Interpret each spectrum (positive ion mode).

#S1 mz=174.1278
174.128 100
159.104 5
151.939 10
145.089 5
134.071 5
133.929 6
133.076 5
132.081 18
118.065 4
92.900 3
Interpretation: [M+H]+ of C12H15N; best candidate, uncertain: 2,2,4-Trimethyl-1,2-dihydroquinoline, CC1=CC(C)(C)Nc2ccccc21. tR 9.4 min.

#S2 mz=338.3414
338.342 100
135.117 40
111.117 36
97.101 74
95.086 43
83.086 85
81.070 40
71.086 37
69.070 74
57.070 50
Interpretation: Ion C22H44NO+, likely [M+H]+ of C22H43NO; structure open. Confidence 0.95. tR 9.5 min.
Peaks: 338.342 C22H44NO+ (precursor); 135.117 C10H15+; 111.117 C8H15+; 97.101 C7H13+; 95.086 C7H11+; 83.086 C6H11+; 81.070 C6H9+; 71.086 C5H11+; 69.070 C5H9+; 57.070 C4H9+

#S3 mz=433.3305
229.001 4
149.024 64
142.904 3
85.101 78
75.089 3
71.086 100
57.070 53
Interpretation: Ion C27H45O4+, likely [M+H]+ of C27H44O4; structure open. Class: Benzene and substituted derivatives. Confidence 0.92. tR 9.5 min.
Possible structures for C27H44O4 [M+H]+ (probability): 14% CC(C)CCCCCCCOC(=O)c1ccccc1C(=O)OCCCCCCC(C)C; 9% 2-O-decyl 1-O-nonyl benzene-1,2-dicarboxylate, CCCCCCCCCCOC(=O)c1ccccc1C(=O)OCCCCCCCCC; 77% other
Peaks: 149.024 C8H5O3+; 85.101 C6H13+; 71.086 C5H11+; 57.070 C4H9+

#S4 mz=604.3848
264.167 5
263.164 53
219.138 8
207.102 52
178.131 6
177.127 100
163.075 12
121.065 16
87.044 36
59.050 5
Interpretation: [M+NH4]+ of C34H50O8, probably Cc1cc(CCC(=O)OCCOCCOCCOC(=O)CCc2cc(C)c(O)c(C(C)(C)C)c2)cc(C(C)(C)C)c1O. Class: Benzene and substituted derivatives. Confidence 0.85. tR 9.5 min.
Possible structures for C34H50O8 [M+NH4]+ (probability): 85% Cc1cc(CCC(=O)OCCOCCOCCOC(=O)CCc2cc(C)c(O)c(C(C)(C)C)c2)cc(C(C)(C)C)c1O; 15% other
Peaks: 263.164 C16H23O3+ (piece *CCOC(=O)CCc1cc(C)c(O)c(C(C)(C)C)c1); 219.138 C14H19O2+ (piece *C(=O)CCc1cc(C)c(O)c(C(C)(C)C)c1); 207.102 C12H15O3+; 177.127 C12H17O+ (piece *Cc1cc(C)c(O)c(C(C)(C)C)c1); 163.075 C10H11O2+; 121.065 C8H9O+; 87.044 C4H7O2+; 59.050 C3H7O+

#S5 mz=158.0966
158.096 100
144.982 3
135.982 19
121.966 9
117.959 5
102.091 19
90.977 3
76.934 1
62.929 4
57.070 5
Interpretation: Likely inorganic or metal-containing ion. A better scan would help confirm this. Confidence 0.78. tR 9.5 min.

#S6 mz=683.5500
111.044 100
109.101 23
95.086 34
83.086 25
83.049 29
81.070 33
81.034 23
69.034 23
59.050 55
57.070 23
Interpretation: Fragments with one fitting formula: 111.044 C6H7O2+, 109.101 C8H13+, 95.086 C7H11+, 83.086 C6H11+, 83.049 C5H7O+, 81.070 C6H9+, 81.034 C5H5O+, 69.034 C4H5O+, 59.050 C3H7O+, 57.070 C4H9+. tR 9.5 min.

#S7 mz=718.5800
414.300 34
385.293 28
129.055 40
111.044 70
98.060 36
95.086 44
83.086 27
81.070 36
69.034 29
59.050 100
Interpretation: Tentative composition C40H80NO9+. A better scan would help confirm this. Confidence 0.72. tR 9.5 min.
Peaks: 385.293 C22H41O5+; 129.055 C6H9O3+; 111.044 C6H7O2+; 98.060 C5H8NO+; 95.086 C7H11+; 83.086 C6H11+; 81.070 C6H9+; 69.034 C4H5O+; 59.050 C3H7O+

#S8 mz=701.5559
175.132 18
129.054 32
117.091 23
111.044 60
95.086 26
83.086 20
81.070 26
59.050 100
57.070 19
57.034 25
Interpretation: Candidate ion formulas, none certain: C40H77O9+ (score 0.86, explains 100%). The first would be C40H76O9 as [M+H]+. If C40H77O9+: main product ions: 175.132 C9H19O3+, 129.054 C6H9O3+, 117.091 C6H13O2+, 111.044 C6H7O2+, 95.086 C7H11+, 83.086 C6H11+, 81.070 C6H9+, 59.050 C3H7O+, 57.070 C4H9+, 57.034 C3H5O+. tR 9.5 min.

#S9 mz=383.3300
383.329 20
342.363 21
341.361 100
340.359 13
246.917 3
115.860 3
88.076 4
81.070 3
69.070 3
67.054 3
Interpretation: Tentative composition C27H43O+. A better scan would help confirm this. Some main peaks are unassigned, so the spectrum may be mixed. tR 9.5 min.

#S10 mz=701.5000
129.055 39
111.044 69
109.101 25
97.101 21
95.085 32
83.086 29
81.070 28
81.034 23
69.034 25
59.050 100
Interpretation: Fragments with one fitting formula: 129.055 C6H9O3+, 111.044 C6H7O2+, 109.101 C8H13+, 97.101 C7H13+, 95.085 C7H11+, 83.086 C6H11+, 81.070 C6H9+, 81.034 C5H5O+, 69.034 C4H5O+, 59.050 C3H7O+. Candidate ion formulas, none certain: C42H69O8+ (score 0.41, explains 100%). tR 9.5 min.

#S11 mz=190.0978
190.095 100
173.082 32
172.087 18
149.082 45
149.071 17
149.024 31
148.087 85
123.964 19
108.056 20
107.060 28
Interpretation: Mass differences fit H2O to 172.087, C2H2O to 148.087. Fragments with one fitting formula: 172.087 C10H10N3+, 149.082 C7H9N4+, 148.087 C8H10N3+, 108.056 C5H6N3+, 107.060 C6H7N2+. tR 9.5 min.

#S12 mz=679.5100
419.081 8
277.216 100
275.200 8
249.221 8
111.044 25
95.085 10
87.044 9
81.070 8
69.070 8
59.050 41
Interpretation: Fragments with one fitting formula: 111.044 C6H7O2+, 95.085 C7H11+, 87.044 C4H7O2+, 81.070 C6H9+, 69.070 C5H9+, 59.050 C3H7O+. Candidate ion formulas, none certain: C35H71N2O10+ (score 0.43, explains 81%). tR 9.5 min.

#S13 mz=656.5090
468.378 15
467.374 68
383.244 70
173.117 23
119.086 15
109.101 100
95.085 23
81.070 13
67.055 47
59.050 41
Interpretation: Ion C37H70NO8+, likely [M+NH4]+ of C37H66O8; structure open. Class: Glycerolipids. Confidence 0.91. tR 9.6 min.
Peaks: 467.374 C28H51O5+; 383.244 C21H35O6+; 173.117 C9H17O3+; 119.086 C9H11+; 109.101 C8H13+; 95.085 C7H11+; 81.070 C6H9+; 67.055 C5H7+; 59.050 C3H7O+

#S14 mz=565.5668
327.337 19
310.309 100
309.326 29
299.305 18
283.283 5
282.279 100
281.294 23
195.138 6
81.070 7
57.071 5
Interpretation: [M+H]+ of C36H72N2O2; probably N-[2-(hexadecanoylamino)ethyl]octadecanamide, CCCCCCCCCCCCCCCCCC(=O)NCCNC(=O)CCCCCCCCCCCCCCC or a near isomer. Class: Fatty Acyls. Confidence 0.73. tR 9.6 min.
Possible structures for C36H72N2O2 [M+H]+ (probability): 73% N-[2-(hexadecanoylamino)ethyl]octadecanamide, CCCCCCCCCCCCCCCCCC(=O)NCCNC(=O)CCCCCCCCCCCCCCC; 27% other
Peaks: 327.337 C20H43N2O+; 310.309 C20H40NO+; 309.326 C20H41N2+; 299.305 C18H39N2O+; 282.279 C18H36NO+; 281.294 C18H37N2+; 195.138 C12H19O2+; 81.070 C6H9+; 57.071 C4H9+

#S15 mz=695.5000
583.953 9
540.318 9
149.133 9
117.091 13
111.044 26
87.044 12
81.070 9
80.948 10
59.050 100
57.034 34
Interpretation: Fragments with one fitting formula: 149.133 C11H17+, 111.044 C6H7O2+, 87.044 C4H7O2+, 81.070 C6H9+, 59.050 C3H7O+, 57.034 C3H5O+. Candidate ion formulas, none certain: C42H67N2O6+ (score 0.16, explains 73%). tR 9.6 min.

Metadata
Organism or sample type: Mus musculus
Instrument: Q Exactive
Run details: method: C18 reverse phase, positive mode, Q Exactive; strain: C57BL/6N; health: healthy; material: serum; treatment: control (no sleep deprivation); extract: methanol-water (4:1)
Project: ONR Primary - plasma
Tags: sleep, GNPS, plasma, metabolomics
Accession: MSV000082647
